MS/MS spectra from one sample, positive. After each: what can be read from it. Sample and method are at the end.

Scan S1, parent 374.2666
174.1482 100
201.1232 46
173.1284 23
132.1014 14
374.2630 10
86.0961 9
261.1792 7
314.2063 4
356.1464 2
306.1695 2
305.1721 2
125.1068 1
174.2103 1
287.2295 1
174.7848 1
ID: Ion C18H36N3O5+, likely [M+H]+ of C18H35N3O5; structure open. Likely class: Polypeptides. A better scan would help confirm this. Estimated probability 0.85. Retention time: 4.2 min.
Peaks: m/z 86.0961 C5H12N+ | m/z 132.1014 C6H14NO2+ | m/z 173.1284 C8H17N2O2+ | m/z 174.1482 C9H20NO2+ | m/z 201.1232 C9H17N2O3+ | m/z 261.1792 C12H25N2O4+ | m/z 314.2063 C15H28N3O4+ | m/z 374.2630 precursor

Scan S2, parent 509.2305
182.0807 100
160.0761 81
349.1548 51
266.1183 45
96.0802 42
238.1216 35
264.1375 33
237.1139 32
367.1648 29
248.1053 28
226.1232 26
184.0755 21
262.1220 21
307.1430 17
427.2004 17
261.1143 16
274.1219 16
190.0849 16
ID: Low-mass fragments fit 96.0802 C6H10N+. No confident formula. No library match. Retention time: 4.3 min.

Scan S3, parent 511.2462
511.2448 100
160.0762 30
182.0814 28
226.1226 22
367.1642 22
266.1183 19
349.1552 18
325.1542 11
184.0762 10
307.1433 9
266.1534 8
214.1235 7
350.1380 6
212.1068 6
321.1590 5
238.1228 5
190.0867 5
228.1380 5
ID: Candidate ion formulas, none certain: C28H35N2O7+, score 0.10. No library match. Retention time: 4.2 min.

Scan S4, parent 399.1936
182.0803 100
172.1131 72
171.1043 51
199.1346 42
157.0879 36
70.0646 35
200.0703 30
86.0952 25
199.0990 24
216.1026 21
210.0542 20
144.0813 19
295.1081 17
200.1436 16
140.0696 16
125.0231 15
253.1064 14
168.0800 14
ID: Ion C22H27N2O5+, likely [M+H]+ of C22H26N2O5; structure open. Estimated probability 0.73. Retention time: 4.1 min.
Peaks: m/z 70.0646 C4H8N+ | m/z 86.0952 C5H12N+ | m/z 125.0231 C6H5O3+ | m/z 140.0696 C7H10NO2+ | m/z 144.0813 C10H10N+ | m/z 157.0879 C11H11N+• | m/z 168.0800 C12H10N+ | m/z 171.1043 C12H13N+• | m/z 182.0803 C9H12NO3+ | m/z 199.0990 C13H13NO+• | m/z 199.1346 C14H17N+• | m/z 200.0703 C12H10NO2+ | m/z 200.1436 C14H18N+ | m/z 210.0542 C13H8NO2+ | m/z 216.1026 C13H14NO2+ | m/z 253.1064 C13H17O5+ | m/z 295.1081 C17H15N2O3+

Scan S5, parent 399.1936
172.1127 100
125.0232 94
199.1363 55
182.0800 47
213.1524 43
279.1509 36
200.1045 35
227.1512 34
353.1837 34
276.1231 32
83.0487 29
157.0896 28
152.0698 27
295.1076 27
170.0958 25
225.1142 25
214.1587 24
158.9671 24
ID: Ion C22H27N2O5+, likely [M+H]+ of C22H26N2O5; structure open. Estimated probability 0.80. Retention time: 4.1 min.
Peaks: m/z 83.0487 C5H7O+ | m/z 125.0232 C6H5O3+ | m/z 152.0698 C8H10NO2+ | m/z 170.0958 C12H12N+ | m/z 172.1127 C12H14N+ | m/z 182.0800 C9H12NO3+ | m/z 199.1363 C14H17N+• | m/z 214.1587 C15H20N+ | m/z 225.1142 C15H15NO+• | m/z 276.1231 C15H18NO4+ | m/z 295.1076 C17H15N2O3+ | m/z 353.1837 C21H25N2O3+

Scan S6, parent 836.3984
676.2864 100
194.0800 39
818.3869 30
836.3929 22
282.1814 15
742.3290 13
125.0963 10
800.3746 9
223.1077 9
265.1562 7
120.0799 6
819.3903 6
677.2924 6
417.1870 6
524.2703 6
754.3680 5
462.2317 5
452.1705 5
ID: Low-mass fragments fit 125.0963 C8H13O+, 120.0799 C8H10N+. No confident formula. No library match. Retention time: 4.2 min.

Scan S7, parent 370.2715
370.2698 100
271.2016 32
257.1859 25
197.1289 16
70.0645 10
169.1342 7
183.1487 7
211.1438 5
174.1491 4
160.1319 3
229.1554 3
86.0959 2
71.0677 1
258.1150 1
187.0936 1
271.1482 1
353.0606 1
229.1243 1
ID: Ion C19H36N3O4+, likely [M+H]+ of C19H35N3O4; structure open. A better scan would help confirm this. Estimated probability 0.92. Retention time: 4.0 min.
Peaks: m/z 70.0645 C4H8N+ | m/z 86.0959 C5H12N+ | m/z 160.1319 C8H18NO2+ | m/z 169.1342 C9H17N2O+ | m/z 174.1491 C9H20NO2+ | m/z 183.1487 C10H19N2O+ | m/z 197.1289 C10H17N2O2+ | m/z 211.1438 C11H19N2O2+ | m/z 229.1554 C11H21N2O3+ | m/z 257.1859 C13H25N2O3+ | m/z 271.2016 C14H27N2O3+ | m/z 370.2698 precursor

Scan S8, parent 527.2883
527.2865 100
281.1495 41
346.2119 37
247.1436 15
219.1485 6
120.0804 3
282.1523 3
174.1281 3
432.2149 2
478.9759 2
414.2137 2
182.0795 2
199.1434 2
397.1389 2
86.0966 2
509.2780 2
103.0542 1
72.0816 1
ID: [M+H]+ of C28H38N4O6; probably Bilaid B, CC(C)C(NC(=O)C(N)Cc1ccccc1)C(=O)NC(C(=O)NC(Cc1ccc(O)cc1)C(=O)O)C(C)C or a near isomer. Likely class: Carboxylic acids and derivatives. Estimated probability 0.72. Retention time: 4.2 min.
Candidates for C28H38N4O6 [M+H]+, with the chance of each: Bilaid B, CC(C)C(NC(=O)C(N)Cc1ccccc1)C(=O)NC(C(=O)NC(Cc1ccc(O)cc1)C(=O)O)C(C)C 0.72 | none of these 0.28
Peaks: m/z 120.0804 C8H10N+ | m/z 174.1281 C12H16N+ | m/z 199.1434 C10H19N2O2+ | m/z 219.1485 C13H19N2O+ | m/z 247.1436 C14H19N2O2+ | m/z 281.1495 C14H21N2O4+ | m/z 346.2119 C19H28N3O3+ | m/z 397.1389 C21H21N2O6+ | m/z 432.2149 C27H30NO4+ | m/z 527.2865 precursor

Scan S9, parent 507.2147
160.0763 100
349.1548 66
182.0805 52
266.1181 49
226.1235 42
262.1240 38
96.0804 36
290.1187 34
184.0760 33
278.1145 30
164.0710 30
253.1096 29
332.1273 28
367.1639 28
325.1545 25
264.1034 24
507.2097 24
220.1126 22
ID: Low-mass fragments fit 96.0804 C6H10N+. No confident formula. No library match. Retention time: 4.4 min.

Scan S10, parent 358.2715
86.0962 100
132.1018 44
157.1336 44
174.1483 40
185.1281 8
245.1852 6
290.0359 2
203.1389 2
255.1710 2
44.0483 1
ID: Ion C18H36N3O4+, likely [M+H]+ of C18H35N3O4; structure open. Likely class: Polypeptides. Estimated probability 0.88. Retention time: 4.3 min.
Peaks: m/z 86.0962 C5H12N+ | m/z 132.1018 C6H14NO2+ | m/z 157.1336 C8H17N2O+ | m/z 174.1483 C9H20NO2+ | m/z 185.1281 C9H17N2O2+ | m/z 245.1852 C12H25N2O3+

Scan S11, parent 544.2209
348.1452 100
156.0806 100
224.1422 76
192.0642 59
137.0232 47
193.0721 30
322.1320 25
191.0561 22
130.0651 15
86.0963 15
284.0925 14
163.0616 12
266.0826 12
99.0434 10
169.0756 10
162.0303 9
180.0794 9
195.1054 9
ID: Low-mass fragments fit 156.0806 C11H10N+, 130.0651 C9H8N+, 86.0963 C5H12N+. No confident formula. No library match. Retention time: 4.1 min.

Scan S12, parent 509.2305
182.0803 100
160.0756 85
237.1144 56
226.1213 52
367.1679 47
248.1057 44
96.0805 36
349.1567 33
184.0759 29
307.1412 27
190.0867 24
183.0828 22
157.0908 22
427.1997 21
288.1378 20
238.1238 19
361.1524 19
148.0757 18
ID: Low-mass fragments fit 96.0805 C6H10N+. No confident formula. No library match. Retention time: 4.4 min.

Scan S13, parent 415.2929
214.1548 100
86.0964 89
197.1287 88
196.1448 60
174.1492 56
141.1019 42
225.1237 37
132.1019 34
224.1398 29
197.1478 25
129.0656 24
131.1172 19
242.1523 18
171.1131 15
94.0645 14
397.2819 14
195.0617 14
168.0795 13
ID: Low-mass fragments fit 174.1492 C9H20NO2+, 94.0645 C6H8N+, 86.0964 C5H12N+. Candidate ion formulas, none certain: C20H39N4O5+, score 0.29; C18H44N2O6P+, score 0.12. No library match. Retention time: 4.1 min.

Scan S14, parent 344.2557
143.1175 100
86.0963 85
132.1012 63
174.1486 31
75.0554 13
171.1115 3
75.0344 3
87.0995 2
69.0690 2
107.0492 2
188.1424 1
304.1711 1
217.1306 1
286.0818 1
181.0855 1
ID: Best ion formula, uncertain: C17H34N3O4+. Likely class: Carboxylic acids and derivatives. Estimated probability 0.60. Retention time: 4.2 min.
Peaks: m/z 75.0554 C2H7N2O+ | m/z 86.0963 C5H12N+ | m/z 132.1012 C6H14NO2+ | m/z 143.1175 C7H15N2O+ | m/z 174.1486 C9H20NO2+

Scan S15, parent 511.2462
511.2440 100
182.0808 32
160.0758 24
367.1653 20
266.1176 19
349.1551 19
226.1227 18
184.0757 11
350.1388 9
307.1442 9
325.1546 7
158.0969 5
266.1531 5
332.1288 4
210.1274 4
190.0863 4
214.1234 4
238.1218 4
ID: Low-mass fragments fit 158.0969 C11H12N+. Candidate ion formulas, none certain: C28H35N2O7+, score 0.10. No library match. Retention time: 4.1 min.

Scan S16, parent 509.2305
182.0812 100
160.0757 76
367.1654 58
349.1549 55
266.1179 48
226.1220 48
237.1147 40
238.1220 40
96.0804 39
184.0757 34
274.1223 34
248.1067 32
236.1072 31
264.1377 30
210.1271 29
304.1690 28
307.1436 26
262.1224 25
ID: Low-mass fragments fit 96.0804 C6H10N+. No confident formula. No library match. Retention time: 4.2 min.

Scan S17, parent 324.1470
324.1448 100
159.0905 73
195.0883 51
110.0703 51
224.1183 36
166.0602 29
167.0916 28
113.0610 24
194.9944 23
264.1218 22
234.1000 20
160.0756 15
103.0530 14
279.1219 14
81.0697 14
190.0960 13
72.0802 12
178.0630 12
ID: Best ion formula, uncertain: C17H18N5O2+. May be an in-source fragment. Estimated probability 0.76. Retention time: 4.1 min.
Peaks: m/z 72.0802 C4H10N+ | m/z 81.0697 C6H9+ | m/z 103.0530 C8H7+ | m/z 110.0703 C5H8N3+ | m/z 159.0905 C10H11N2+ | m/z 160.0756 C10H10NO+ | m/z 166.0602 C7H8N3O2+ | m/z 167.0916 C7H11N4O+ | m/z 190.0960 C10H12N3O+ | m/z 195.0883 C8H11N4O2+ | m/z 224.1183 C14H14N3+ | m/z 264.1218 C15H14N5+ | m/z 279.1219 C16H15N4O+ | m/z 324.1448 precursor

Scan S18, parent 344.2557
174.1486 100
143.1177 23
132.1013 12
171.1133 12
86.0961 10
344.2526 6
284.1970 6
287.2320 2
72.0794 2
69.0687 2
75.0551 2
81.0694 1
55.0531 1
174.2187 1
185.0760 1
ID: Best ion formula, uncertain: C17H34N3O4+. Estimated probability 0.51. Retention time: 4.2 min.
Peaks: m/z 86.0961 C5H12N+ | m/z 132.1013 C6H14NO2+ | m/z 143.1177 C7H15N2O+ | m/z 171.1133 C8H15N2O2+ | m/z 174.1486 C9H20NO2+ | m/z 284.1970 C14H26N3O3+ | m/z 344.2526 precursor

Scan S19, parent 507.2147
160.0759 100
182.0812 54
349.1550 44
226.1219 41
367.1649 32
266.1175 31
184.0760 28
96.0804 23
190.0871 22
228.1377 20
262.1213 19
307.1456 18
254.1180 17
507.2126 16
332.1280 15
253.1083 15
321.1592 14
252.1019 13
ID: Low-mass fragments fit 96.0804 C6H10N+. No confident formula. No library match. Retention time: 4.3 min.

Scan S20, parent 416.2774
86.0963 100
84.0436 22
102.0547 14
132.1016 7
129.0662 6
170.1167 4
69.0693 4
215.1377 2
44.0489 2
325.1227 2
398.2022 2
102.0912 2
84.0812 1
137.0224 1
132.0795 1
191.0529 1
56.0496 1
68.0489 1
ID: Ion C20H38N3O6+, likely [M+H]+ of C20H37N3O6; structure open. Likely class: Polypeptides. A better scan would help confirm this. Estimated probability 0.92. Retention time: 4.2 min.
Peaks: m/z 69.0693 C5H9+ | m/z 84.0436 C4H6NO+ | m/z 86.0963 C5H12N+ | m/z 102.0547 C4H8NO2+ | m/z 129.0662 C5H9N2O2+ | m/z 132.1016 C6H14NO2+ | m/z 170.1167 C9H16NO2+

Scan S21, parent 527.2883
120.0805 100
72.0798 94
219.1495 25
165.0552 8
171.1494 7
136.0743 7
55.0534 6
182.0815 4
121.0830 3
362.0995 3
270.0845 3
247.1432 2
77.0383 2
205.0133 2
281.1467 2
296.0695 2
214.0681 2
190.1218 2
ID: [M+H]+ of C28H38N4O6; a weak lead is Val-Phe-Val-Tyr, CC(C)C(N)C(=O)NC(Cc1ccccc1)C(=O)NC(C(=O)NC(Cc1ccc(O)cc1)C(=O)O)C(C)C or something close to it. Estimated probability 0.52. Retention time: 4.2 min.
Candidates for C28H38N4O6 [M+H]+, with the chance of each: Bilaid B, CC(C)C(NC(=O)C(N)Cc1ccccc1)C(=O)NC(C(=O)NC(Cc1ccc(O)cc1)C(=O)O)C(C)C 0.30 | Val-Phe-Val-Tyr, CC(C)C(N)C(=O)NC(Cc1ccccc1)C(=O)NC(C(=O)NC(Cc1ccc(O)cc1)C(=O)O)C(C)C 0.10 | none of these 0.60
Peaks: m/z 55.0534 C4H7+ | m/z 72.0798 C4H10N+ | m/z 120.0805 C8H10N+ | m/z 136.0743 C8H10NO+ | m/z 165.0552 C9H9O3+ | m/z 171.1494 C9H19N2O+ | m/z 182.0815 C9H12NO3+ | m/z 219.1495 C13H19N2O+

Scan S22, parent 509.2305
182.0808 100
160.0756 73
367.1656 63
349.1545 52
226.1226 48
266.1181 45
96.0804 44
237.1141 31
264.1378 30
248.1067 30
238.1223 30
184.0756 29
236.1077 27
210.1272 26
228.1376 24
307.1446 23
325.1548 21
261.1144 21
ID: Low-mass fragments fit 96.0804 C6H10N+. No confident formula. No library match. Retention time: 4.2 min.

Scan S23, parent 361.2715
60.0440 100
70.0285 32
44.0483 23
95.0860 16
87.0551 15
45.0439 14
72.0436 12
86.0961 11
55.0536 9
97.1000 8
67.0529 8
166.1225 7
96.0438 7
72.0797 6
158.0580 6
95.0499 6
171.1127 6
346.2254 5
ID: Best ion formula, uncertain: C18H37N2O5+. Estimated probability 0.55. Retention time: 4.2 min.
Candidates for C18H36N2O5 [M+H]+, with the chance of each: Neoenactin NL1, CCCCCC(O)CCCCCCC(=O)CCN(O)C(=O)C(N)CO 0.32 | none of these 0.68
Peaks: m/z 44.0483 C2H6N+ | m/z 55.0536 C4H7+ | m/z 60.0440 C2H6NO+ | m/z 67.0529 C5H7+ | m/z 70.0285 C3H4NO+ | m/z 72.0436 C3H6NO+ | m/z 72.0797 C4H10N+ | m/z 86.0961 C5H12N+ | m/z 87.0551 C3H7N2O+ | m/z 95.0499 C6H7O+ | m/z 95.0860 C7H11+ | m/z 96.0438 C5H6NO+ | m/z 97.1000 C7H13+ | m/z 166.1225 C10H16NO+ | m/z 171.1127 C8H15N2O2+

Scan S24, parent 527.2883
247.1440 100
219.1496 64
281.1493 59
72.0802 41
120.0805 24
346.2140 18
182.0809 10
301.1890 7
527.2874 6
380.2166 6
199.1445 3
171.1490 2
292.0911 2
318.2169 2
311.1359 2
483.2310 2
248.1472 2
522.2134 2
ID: [M+H]+ of C28H38N4O6; a weak lead is Bilaid B, CC(C)C(NC(=O)C(N)Cc1ccccc1)C(=O)NC(C(=O)NC(Cc1ccc(O)cc1)C(=O)O)C(C)C or something close to it. Likely class: Carboxylic acids and derivatives. Estimated probability 0.64. Retention time: 4.2 min.
Candidates for C28H38N4O6 [M+H]+, with the chance of each: Bilaid B, CC(C)C(NC(=O)C(N)Cc1ccccc1)C(=O)NC(C(=O)NC(Cc1ccc(O)cc1)C(=O)O)C(C)C 0.64 | none of these 0.36
Peaks: m/z 72.0802 C4H10N+ | m/z 120.0805 C8H10N+ | m/z 182.0809 C9H12NO3+ | m/z 219.1496 C13H19N2O+ | m/z 247.1440 C14H19N2O2+ | m/z 281.1493 C14H21N2O4+ | m/z 301.1890 C18H25N2O2+ | m/z 380.2166 C19H30N3O5+ | m/z 527.2874 precursor

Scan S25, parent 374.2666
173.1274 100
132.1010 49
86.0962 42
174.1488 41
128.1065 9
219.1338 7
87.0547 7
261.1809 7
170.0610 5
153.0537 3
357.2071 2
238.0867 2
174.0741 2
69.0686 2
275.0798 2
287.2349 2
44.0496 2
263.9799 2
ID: Ion C18H36N3O5+, likely [M+H]+ of C18H35N3O5; structure open. Likely class: Polypeptides. Estimated probability 0.90. Retention time: 4.2 min.
Peaks: m/z 86.0962 C5H12N+ | m/z 87.0547 C3H7N2O+ | m/z 128.1065 C7H14NO+ | m/z 132.1010 C6H14NO2+ | m/z 173.1274 C8H17N2O2+ | m/z 174.1488 C9H20NO2+ | m/z 219.1338 C9H19N2O4+ | m/z 261.1809 C12H25N2O4+

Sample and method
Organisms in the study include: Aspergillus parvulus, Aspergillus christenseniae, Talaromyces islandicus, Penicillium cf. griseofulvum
Mass spectrometer: 6545 Q-TOF LC/MS
Project: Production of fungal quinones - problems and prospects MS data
